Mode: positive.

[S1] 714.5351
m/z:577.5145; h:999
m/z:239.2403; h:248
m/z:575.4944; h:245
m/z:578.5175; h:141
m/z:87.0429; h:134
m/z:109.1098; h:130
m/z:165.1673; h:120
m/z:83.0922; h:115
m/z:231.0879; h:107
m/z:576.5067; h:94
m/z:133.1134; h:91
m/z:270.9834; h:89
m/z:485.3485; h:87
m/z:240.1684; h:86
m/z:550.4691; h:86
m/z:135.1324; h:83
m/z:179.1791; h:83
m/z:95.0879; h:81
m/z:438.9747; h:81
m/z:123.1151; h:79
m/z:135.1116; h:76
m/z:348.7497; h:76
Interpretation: Low-mass fragments fit 135.1116 C5H15N2O2+, 87.0429 C4H7O2+. No formula scored well. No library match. Elutes at 437 s.

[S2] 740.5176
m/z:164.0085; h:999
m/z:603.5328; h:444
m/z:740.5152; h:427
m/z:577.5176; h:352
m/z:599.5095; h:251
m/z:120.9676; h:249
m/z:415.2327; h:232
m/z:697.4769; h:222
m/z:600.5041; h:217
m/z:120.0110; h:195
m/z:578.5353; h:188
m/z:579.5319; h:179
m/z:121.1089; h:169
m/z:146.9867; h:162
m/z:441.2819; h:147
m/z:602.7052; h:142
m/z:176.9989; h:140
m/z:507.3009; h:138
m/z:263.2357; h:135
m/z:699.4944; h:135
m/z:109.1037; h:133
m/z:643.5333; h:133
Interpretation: Tentatively the lipid PE 34:1 (C39H76NO8P, [M+Na]+). Another ion of the same compound would help confirm this. Elutes at 480 s.
Annotated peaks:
- 120.9676 = C2H2O4P+
- 164.0085 = C2H8NNaO4P+
- 599.5095 = C34H73NaO4P+
- 603.5328 = C37H72NaO4+
- 697.4769 = C37H71NaO8P+ (loss of C2H5N)
- 740.5152 = C39H76NNaO8P+ precursor

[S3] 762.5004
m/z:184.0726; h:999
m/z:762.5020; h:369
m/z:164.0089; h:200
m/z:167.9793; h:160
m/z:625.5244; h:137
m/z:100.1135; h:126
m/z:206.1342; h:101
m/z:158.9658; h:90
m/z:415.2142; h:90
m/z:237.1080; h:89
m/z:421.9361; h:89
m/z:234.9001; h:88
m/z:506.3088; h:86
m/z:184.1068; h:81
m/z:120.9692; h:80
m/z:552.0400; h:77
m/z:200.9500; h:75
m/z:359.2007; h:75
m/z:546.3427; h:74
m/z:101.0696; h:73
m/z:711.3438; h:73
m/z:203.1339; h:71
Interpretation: Low-mass fragments fit 101.0696 C4H9N2O+, 100.1135 C6H14N+. No formula scored well. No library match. Elutes at 789 s.

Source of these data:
MS platform: maXis
This injection: run type: blank
Dataset: CF Strains ASM Media
Keywords: Cystic Fibrosis, isolates, pathogen
Repository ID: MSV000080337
